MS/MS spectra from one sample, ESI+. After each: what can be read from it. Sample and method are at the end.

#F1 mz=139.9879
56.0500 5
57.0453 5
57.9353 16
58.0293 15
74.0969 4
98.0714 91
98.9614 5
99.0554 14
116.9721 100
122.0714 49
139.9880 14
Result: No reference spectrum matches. Formula: undetermined. Observed at 704 s.

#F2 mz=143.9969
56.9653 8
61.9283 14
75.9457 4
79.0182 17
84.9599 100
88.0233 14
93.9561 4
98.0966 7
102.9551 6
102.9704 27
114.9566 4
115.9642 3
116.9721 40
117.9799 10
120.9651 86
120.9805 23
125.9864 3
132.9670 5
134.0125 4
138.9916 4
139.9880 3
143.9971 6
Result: Reads as inorganic or metal-containing ion. Confidence 0.80. Observed at 719 s.

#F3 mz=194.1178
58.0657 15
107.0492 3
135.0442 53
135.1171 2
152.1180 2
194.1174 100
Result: Tentatively (4-carboxyphenyl)methyl-trimethylazanium, C[N+](C)(C)Cc1ccc(C(=O)O)cc1 or a related isomer (C11H16NO2, [M]+). Confidence 0.52. Observed at 710 s.
Assigned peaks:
58.0657: C3H8N+
107.0492: C7H7O+
135.0442: C8H7O2+
135.1171: C10H15+
194.1174: C11H16NO2+ (precursor)
Structure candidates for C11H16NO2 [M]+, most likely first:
0.34 (4-carboxyphenyl)methyl-trimethylazanium, C[N+](C)(C)Cc1ccc(C(=O)O)cc1
0.06 (3-carboxyphenyl)methyl-trimethylazanium, C[N+](C)(C)Cc1cccc(C(=O)O)c1
0.60 none of these

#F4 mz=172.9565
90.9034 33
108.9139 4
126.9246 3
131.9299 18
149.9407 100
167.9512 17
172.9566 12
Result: Reads as inorganic or metal-containing ion. Confidence 0.80. Observed at 716 s.

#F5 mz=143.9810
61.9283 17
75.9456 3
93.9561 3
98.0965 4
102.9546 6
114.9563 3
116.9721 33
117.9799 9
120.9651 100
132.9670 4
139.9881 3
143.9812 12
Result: Reads as inorganic or metal-containing ion. Confidence 0.80. Observed at 715 s.

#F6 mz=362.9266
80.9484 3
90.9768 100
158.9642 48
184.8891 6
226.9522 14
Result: Reads as inorganic or metal-containing ion. Confidence 0.80. Observed at 711 s.

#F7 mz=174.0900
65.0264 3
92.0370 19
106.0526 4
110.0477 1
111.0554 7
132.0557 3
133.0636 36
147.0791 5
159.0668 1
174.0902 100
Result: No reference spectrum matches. Formula: undetermined. Losses from the precursor: HCN to 147.0791. Fragments with one fitting formula: 132.0557 C7H6N3+. Observed at 680 s.

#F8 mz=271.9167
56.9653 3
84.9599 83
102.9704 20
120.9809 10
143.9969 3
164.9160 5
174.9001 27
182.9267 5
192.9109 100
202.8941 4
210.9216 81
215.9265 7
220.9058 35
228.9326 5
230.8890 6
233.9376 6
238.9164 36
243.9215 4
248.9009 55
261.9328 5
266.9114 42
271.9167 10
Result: Reads as inorganic or metal-containing ion. Confidence 0.80. Observed at 718 s.

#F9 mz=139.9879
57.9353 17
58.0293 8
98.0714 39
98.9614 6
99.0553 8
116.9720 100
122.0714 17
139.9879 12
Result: Probably not a sample metabolite as such: nickel adduct ion, NiC4H6N2+. Confidence 0.60. Observed at 684 s.

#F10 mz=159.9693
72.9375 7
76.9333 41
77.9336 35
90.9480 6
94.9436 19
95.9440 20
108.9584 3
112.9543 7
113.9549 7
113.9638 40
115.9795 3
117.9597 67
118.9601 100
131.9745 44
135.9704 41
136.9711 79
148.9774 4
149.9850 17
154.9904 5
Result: Reads as inorganic or metal-containing ion. Confidence 0.80. Observed at 716 s.

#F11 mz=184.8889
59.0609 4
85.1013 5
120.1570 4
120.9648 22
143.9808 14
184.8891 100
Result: Reads as inorganic or metal-containing ion. This scan alone may not settle the call. Confidence 0.78. Observed at 710 s.

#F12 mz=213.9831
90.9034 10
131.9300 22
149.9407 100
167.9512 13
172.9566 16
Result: Reads as inorganic or metal-containing ion. Confidence 0.80. Observed at 715 s.

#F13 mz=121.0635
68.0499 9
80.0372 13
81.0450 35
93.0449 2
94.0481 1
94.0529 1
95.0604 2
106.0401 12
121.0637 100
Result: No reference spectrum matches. Formula: undetermined. Fragments with one fitting formula: 106.0401 C5H4N3+, 93.0449 C5H5N2+, 81.0450 C4H5N2+. Observed at 699 s.

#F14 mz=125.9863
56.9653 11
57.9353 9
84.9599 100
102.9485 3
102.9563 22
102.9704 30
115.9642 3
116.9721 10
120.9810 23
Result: Reads as inorganic or metal-containing ion. Confidence 0.80. Observed at 716 s.

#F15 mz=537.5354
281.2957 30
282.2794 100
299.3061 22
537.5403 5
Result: Tentatively N-[2-(hexadecanoylamino)ethyl]hexadecanamide, CCCCCCCCCCCCCCCC(=O)NCCNC(=O)CCCCCCCCCCCCCCC or a related isomer (C34H68N2O2, [M+H]+). Confidence 0.64. Observed at 693 s.
Assigned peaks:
281.2957: C18H37N2+
282.2794: C18H36NO+
299.3061: C18H39N2O+
537.5403: C34H69N2O2+ (precursor)
Structure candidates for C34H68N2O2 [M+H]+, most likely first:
0.64 N-[2-(hexadecanoylamino)ethyl]hexadecanamide, CCCCCCCCCCCCCCCC(=O)NCCNC(=O)CCCCCCCCCCCCCCC
0.04 2-hexyl-N-[2-(2-hexyldecanoylamino)ethyl]decanamide, CCCCCCCCC(CCCCCC)C(=O)NCCNC(=O)C(CCCCCC)CCCCCCCC
0.32 none of these

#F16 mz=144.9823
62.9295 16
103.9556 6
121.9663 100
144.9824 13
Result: Reads as inorganic or metal-containing ion. Confidence 0.80. Observed at 705 s.

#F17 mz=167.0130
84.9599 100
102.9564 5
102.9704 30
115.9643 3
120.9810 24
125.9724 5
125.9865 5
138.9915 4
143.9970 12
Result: Reads as inorganic or metal-containing ion. Confidence 0.80. Observed at 717 s.

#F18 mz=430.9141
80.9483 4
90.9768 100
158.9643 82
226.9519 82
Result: Probably not a sample metabolite as such: salt cluster ion, C6H6O12Na7+. Confidence 0.84. Observed at 711 s.

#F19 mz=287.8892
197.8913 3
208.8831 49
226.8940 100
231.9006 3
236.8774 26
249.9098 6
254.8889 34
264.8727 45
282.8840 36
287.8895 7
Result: Reads as inorganic or metal-containing ion. Confidence 0.80. Observed at 718 s.

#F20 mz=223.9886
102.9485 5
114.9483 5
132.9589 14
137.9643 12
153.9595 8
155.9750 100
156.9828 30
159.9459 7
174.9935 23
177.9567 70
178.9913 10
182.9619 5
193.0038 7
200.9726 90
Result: Reads as inorganic or metal-containing ion. Confidence 0.80. Observed at 707 s.

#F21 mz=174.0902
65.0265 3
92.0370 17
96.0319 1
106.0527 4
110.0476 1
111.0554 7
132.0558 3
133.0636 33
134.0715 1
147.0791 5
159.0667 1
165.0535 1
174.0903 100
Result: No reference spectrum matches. Formula: undetermined. Losses from the precursor: HCN to 147.0791. Fragments with one fitting formula: 132.0558 C7H6N3+. Observed at 700 s.

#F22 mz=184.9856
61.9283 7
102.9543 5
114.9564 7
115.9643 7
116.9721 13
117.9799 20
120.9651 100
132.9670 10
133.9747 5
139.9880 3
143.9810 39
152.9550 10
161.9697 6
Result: Reads as inorganic or metal-containing ion. This scan alone may not settle the call. Confidence 0.78. Observed at 714 s.

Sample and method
Species named by the depositors: Bacteria
MS platform: Q Exactive
Strain: JB182
Data set: Cheese culture extracts 20190516
